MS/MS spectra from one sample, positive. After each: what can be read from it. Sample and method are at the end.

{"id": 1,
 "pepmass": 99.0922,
 "data": [[53.0395, 0.04, "C4H5+ (loss of CH6N2)"], [55.0550, 1.00, "C4H7+ (loss of CH4N2)"], [71.0612, 0.11, "C3H7N2+ (loss of C2H4)"], [81.0705, 0.11], [83.0864, 0.04], [99.0921, 0.14, "precursor"]]}
Call: Best ion formula, uncertain: C5H11N2+. (p = 0.66). Retention 9.9 min. Energy setting: 40.

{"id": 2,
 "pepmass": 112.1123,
 "data": [[58.0659, 1.00, "C3H8N+ (loss of C4H6)"], [70.0291, 0.04], [70.0657, 0.03], [88.0045, 0.05], [89.0025, 0.25], [96.0084, 0.03], [98.0078, 0.20], [112.1124, 0.33, "precursor"]]}
Call: Best ion formula, uncertain: C7H14N+. (p = 0.87) The spectrum may be mixed. Retention 9.9 min. Energy setting: 40.
Possible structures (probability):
1,1-dimethyl-3,6-dihydro-2H-pyridin-1-ium, C[N+]1(C)CC=CCC1 as [M]+, p=0.17
1-ethyl-3,6-dihydro-2H-pyridine, CCN1CC=CCC1 as [M+H]+, p=0.10
none of these, p=0.73

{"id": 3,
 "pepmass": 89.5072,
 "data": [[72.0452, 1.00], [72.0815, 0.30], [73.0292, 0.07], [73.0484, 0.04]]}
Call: No confident match or formula. The spectrum may be mixed. Retention 9.9 min. Energy setting: 40.

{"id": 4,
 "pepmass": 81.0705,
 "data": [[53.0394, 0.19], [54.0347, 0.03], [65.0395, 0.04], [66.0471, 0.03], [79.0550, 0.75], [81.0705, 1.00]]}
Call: Ion formula C6H9+; adduct and structure open. Retention 9.8 min. Energy setting: 40.

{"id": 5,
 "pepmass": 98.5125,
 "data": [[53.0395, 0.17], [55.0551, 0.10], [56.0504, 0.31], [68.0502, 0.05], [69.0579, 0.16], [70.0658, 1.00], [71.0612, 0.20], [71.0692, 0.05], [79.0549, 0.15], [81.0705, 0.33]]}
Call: No annotation. The spectrum may be mixed. Retention 9.9 min. Energy setting: 40.

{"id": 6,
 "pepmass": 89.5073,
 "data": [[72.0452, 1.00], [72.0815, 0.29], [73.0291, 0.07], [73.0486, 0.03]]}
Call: Unassigned. The spectrum may be mixed. Retention 9.8 min. Energy setting: 40.

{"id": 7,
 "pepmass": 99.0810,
 "data": [[53.0395, 0.04], [55.0551, 1.00, "C4H7+ (loss of C2H4O)"], [71.0611, 0.10], [79.0549, 0.03], [81.0704, 0.12, "C6H9+ (loss of H2O)"]]}
Call: Likely formula C6H10O ([M+H]+, ion C6H11O+). (p = 0.73) The spectrum may be mixed. Retention 9.9 min. Energy setting: 40.
Possible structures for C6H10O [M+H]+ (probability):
Mesityl oxide, CC(=O)C=C(C)C, p=0.41
2-Methyl-2-pentenal, CCC=C(C)C=O, p=0.05
4-Methyl-2-pentenal, CC(C)C=CC=O, p=0.03
none of these, p=0.51

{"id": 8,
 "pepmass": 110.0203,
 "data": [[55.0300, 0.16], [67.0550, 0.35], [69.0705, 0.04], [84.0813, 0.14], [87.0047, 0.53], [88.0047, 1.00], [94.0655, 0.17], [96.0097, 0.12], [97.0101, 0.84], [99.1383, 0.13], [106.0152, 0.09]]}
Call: No confident match or formula. Retention 9.9 min. Energy setting: 40.

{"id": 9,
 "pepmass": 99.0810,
 "data": [[53.0395, 0.04, "C4H5+ (loss of C2H6O)"], [55.0551, 1.00, "C4H7+ (loss of C2H4O)"], [71.0611, 0.12], [79.0549, 0.04], [81.0704, 0.16, "C6H9+ (loss of H2O)"]]}
Call: Likely formula C6H10O ([M+H]+, ion C6H11O+). (p = 0.73) The spectrum may be mixed. Retention 9.8 min. Energy setting: 40.
Possible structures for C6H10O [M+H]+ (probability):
Mesityl oxide, CC(=O)C=C(C)C, p=0.41
2-Methyl-2-pentenal, CCC=C(C)C=O, p=0.05
4-Methyl-2-pentenal, CC(C)C=CC=O, p=0.03
none of these, p=0.51

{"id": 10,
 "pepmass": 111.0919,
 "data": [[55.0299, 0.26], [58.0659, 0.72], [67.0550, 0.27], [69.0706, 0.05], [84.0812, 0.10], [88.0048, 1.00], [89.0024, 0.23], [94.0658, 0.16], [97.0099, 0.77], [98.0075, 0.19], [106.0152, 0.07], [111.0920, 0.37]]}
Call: Best ion formula, uncertain: C6H11N2+. Some main peaks are unassigned, so the spectrum may be mixed. The spectrum may be mixed. Retention 9.9 min. Energy setting: 40.

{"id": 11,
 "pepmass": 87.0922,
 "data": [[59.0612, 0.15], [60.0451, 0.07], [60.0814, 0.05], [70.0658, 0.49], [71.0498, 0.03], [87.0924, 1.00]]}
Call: Formula candidates: C4H11N2+ 0.86. Top candidate: [M+H]+ of C4H10N2. If C4H11N2+: assigned ions: 70.0658 C4H8N+, 60.0814 C3H10N+, 59.0612 C2H7N2+. Mass differences fit NH3 to 70.0658, C2H4 to 59.0612. The spectrum may be mixed. Retention 9.9 min. Energy setting: 40.

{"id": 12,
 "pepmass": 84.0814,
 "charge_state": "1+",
 "data": [[56.0504, 0.17, "C3H6N+ (loss of C2H4)"], [57.0707, 0.03, "C4H9+ (loss of HCN)"], [65.0393, 0.02], [67.0551, 0.36, "C5H7+ (loss of NH3)"], [69.0581, 0.08], [82.0663, 0.01], [84.0813, 1.00, "precursor"]]}
Call: Likely formula C5H9N ([M+H]+, ion C5H10N+). (p = 0.83). Retention 9.9 min. Energy setting: 40.

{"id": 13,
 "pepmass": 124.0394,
 "data": [[80.0501, 0.24, "C5H6N+ (loss of CO2)"], [96.0449, 0.11, "C5H6NO+ (loss of CO)"], [99.1361, 0.05], [124.0395, 1.00, "precursor"]]}
Call: Likely formula C6H5NO2 ([M+H]+, ion C6H6NO2+). (p = 0.80) The spectrum may be mixed. Retention 10.0 min. Energy setting: 40.
Possible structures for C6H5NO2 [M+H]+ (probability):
nicotinic acid, O=C(O)c1cccnc1, p=0.44
Isonicotinic acid, O=C(O)c1ccncc1, p=0.23
none of these, p=0.33

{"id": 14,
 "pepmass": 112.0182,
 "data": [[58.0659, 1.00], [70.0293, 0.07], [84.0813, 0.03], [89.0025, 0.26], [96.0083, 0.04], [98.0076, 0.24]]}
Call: Unassigned. The spectrum may be mixed. Retention 9.9 min. Energy setting: 40.

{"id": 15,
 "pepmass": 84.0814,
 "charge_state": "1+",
 "data": [[56.0504, 0.16, "C3H6N+ (loss of C2H4)"], [57.0708, 0.03, "C4H9+ (loss of HCN)"], [65.0395, 0.02], [67.0551, 0.34, "C5H7+ (loss of NH3)"], [67.9369, 0.02], [67.9410, 0.02], [68.0502, 0.01, "C4H6N+ (loss of CH4)"], [69.0581, 0.08], [82.0659, 0.02], [84.0813, 1.00, "precursor"]]}
Call: Likely formula C5H9N ([M+H]+, ion C5H10N+). (p = 0.82). Retention 9.8 min. Energy setting: 40.

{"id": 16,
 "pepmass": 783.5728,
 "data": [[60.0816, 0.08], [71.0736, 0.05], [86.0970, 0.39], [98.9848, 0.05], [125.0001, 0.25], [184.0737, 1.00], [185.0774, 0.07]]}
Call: Best ion formula, uncertain: C42H82NNaO8P+. The selected precursor is its M+1 isotope peak. (p = 0.80). Retention 9.8 min. Energy setting: 40.

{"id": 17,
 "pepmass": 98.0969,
 "data": [[53.0395, 0.07, "C4H5+ (loss of C2H7N)"], [55.0550, 0.04, "C4H7+ (loss of C2H5N)"], [56.0504, 0.12, "C3H6N+ (loss of C3H6)"], [68.0503, 0.03, "C4H6N+ (loss of C2H6)"], [69.0580, 0.06], [69.9777, 0.02], [70.0658, 0.44, "C4H8N+ (loss of C2H4)"], [71.0613, 0.04], [79.0550, 0.04], [81.0705, 0.10, "C6H9+ (loss of NH3)"], [98.0968, 1.00, "precursor"]]}
Call: Likely formula C6H11N ([M+H]+, ion C6H12N+). (p = 0.74). Retention 9.9 min. Energy setting: 40.

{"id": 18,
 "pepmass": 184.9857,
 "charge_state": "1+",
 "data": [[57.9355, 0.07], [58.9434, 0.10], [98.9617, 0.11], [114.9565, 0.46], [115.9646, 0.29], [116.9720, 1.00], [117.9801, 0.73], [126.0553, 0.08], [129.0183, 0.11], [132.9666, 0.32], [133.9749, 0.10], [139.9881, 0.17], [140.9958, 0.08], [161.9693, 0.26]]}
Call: Reads as inorganic or metal-containing ion. (p = 0.80). Retention 9.9 min. Energy setting: 40.

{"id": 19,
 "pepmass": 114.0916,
 "data": [[55.0551, 1.00, "C4H7+ (loss of C2H5NO)"], [58.0659, 0.85, "C3H8N+ (loss of C3H4O)"], [69.0705, 0.65, "C5H9+ (loss of CH3NO)"], [70.0658, 0.07, "C4H8N+ (loss of C2H4O)"], [72.0815, 0.06, "C4H10N+ (loss of C2H2O)"], [72.9378, 0.11], [79.0549, 0.10, "C6H7+ (loss of H2O + NH3)"], [86.0604, 0.03], [86.0971, 0.06, "C5H12N+ (loss of CO)"], [96.0812, 0.03], [97.1015, 0.22], [114.0918, 0.84, "precursor"]]}
Call: Likely Caprolactam, OC1=NCCCCC1 (C6H11NO, [M+H]+). (p = 0.77) The spectrum may be mixed. Retention 9.9 min. Energy setting: 40.
Possible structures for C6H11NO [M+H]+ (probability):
Caprolactam, OC1=NCCCCC1, p=0.77
none of these, p=0.23

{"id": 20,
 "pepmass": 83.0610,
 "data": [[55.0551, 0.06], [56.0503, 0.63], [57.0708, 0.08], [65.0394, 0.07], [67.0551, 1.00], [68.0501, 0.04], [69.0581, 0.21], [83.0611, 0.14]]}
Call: Mass differences fit HCN to 56.0503. Low-mass fragments fit 56.0503 C3H6N+, 55.0551 C4H7+. Retention 9.9 min. Energy setting: 40.

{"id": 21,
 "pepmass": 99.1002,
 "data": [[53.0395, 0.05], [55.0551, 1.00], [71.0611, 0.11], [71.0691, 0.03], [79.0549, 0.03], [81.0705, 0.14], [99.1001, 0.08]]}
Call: No confident match or formula. The spectrum may be mixed. Retention 9.9 min. Energy setting: 40.

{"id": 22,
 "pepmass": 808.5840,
 "data": [[60.0816, 0.06, "C3H10N+"], [71.0737, 0.05], [86.0968, 0.39, "C5H12N+"], [98.9846, 0.04], [125.0001, 0.23], [146.9819, 0.10, "C2H5NaO4P+"], [184.0735, 1.00], [625.5162, 0.04], [749.5062, 0.03], [808.5828, 0.05, "precursor"]]}
Call: Best ion formula, uncertain: C44H84NNaO8P+. (p = 0.52). Retention 9.9 min. Energy setting: 40.

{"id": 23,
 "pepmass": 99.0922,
 "data": [[53.0395, 0.04], [55.0551, 1.00, "C4H7+ (loss of CH4N2)"], [71.0611, 0.10, "C3H7N2+ (loss of C2H4)"], [79.0550, 0.03], [81.0704, 0.13], [99.0926, 0.15, "precursor"]]}
Call: Best ion formula, uncertain: C5H11N2+. (p = 0.66). Retention 9.8 min. Energy setting: 40.

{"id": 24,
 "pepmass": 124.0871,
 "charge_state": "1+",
 "data": [[52.9574, 0.10], [71.9271, 0.09], [80.0501, 1.00, "C5H6N+ (loss of CH4N2)"], [96.0449, 0.88], [112.0397, 0.11], [124.0868, 0.25, "precursor"]]}
Call: Likely formula C6H9N3 ([M+H]+, ion C6H10N3+). This spectrum alone may not be enough to confirm it. (p = 0.70). Retention 9.9 min. Energy setting: 40.
Possible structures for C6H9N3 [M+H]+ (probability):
benzene-1,3,5-triamine, Nc1cc(N)cc(N)c1, p=0.09
2,5-dimethylpyrimidin-4-amine, Cc1ncc(C)c(N)n1, p=0.04
2-amino-4,6-dimethylpyrimidine, Cc1cc(C)nc(N)n1, p=0.03
none of these, p=0.84

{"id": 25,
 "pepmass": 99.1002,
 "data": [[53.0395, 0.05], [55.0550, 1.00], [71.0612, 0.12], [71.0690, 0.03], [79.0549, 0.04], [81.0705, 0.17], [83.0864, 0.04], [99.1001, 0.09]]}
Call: No confident match or formula. The spectrum may be mixed. Retention 9.8 min. Energy setting: 40.

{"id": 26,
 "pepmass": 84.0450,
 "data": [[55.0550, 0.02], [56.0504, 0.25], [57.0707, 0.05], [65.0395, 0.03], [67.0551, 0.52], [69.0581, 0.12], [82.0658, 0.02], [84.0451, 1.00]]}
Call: Mass differences fit CO to 56.0504. Low-mass fragments fit 56.0504 C3H6N+. The spectrum may be mixed. Retention 9.9 min. Energy setting: 40.

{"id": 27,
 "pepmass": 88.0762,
 "data": [[55.0550, 0.04], [58.0661, 0.05, "C3H8N+ (loss of CH2O)"], [60.0451, 0.06, "C2H6NO+ (loss of C2H4)"], [60.0815, 0.13, "C3H10N+ (loss of CO)"], [70.0658, 0.23, "C4H8N+ (loss of H2O)"], [71.0499, 0.07, "C4H7O+ (loss of NH3)"], [72.0451, 0.46, "C3H6NO+ (loss of CH4)"], [88.0764, 1.00, "precursor"]]}
Call: Likely formula C4H9NO ([M+H]+, ion C4H10NO+). (p = 0.87) The spectrum may be mixed. Retention 9.9 min. Energy setting: 40.
Possible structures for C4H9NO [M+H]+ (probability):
Dimethylacetamide, CC(=O)N(C)C, p=0.32
Isobutyramide, CC(C)C(N)=O, p=0.13
Butyramide, CCCC(N)=O, p=0.07
2-methylazetidin-2-ol, CC1(O)CCN1, p=0.06
2-amino-2-methylcyclopropan-1-ol, CC1(N)CC1O, p=0.04
none of these, p=0.38

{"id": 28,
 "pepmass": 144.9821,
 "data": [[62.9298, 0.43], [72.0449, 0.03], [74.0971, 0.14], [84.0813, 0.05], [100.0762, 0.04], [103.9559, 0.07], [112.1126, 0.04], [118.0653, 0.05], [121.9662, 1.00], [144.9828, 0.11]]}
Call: No annotation. Retention 9.9 min. Energy setting: 40.

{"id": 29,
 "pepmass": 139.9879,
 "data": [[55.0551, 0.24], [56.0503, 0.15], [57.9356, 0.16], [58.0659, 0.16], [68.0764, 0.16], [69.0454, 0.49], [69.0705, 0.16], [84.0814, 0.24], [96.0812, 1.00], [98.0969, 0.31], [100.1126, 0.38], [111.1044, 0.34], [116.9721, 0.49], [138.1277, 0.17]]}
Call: No confident match or formula. The spectrum may be mixed. Retention 9.9 min. Energy setting: 40.

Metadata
Organism: Mus musculus
Acquired on: ABI Sciex 5600 TripleTOF
Material: Feces
Treatment: ovariectomy plus saline injection
Sample metadata: sample source: feces
Project: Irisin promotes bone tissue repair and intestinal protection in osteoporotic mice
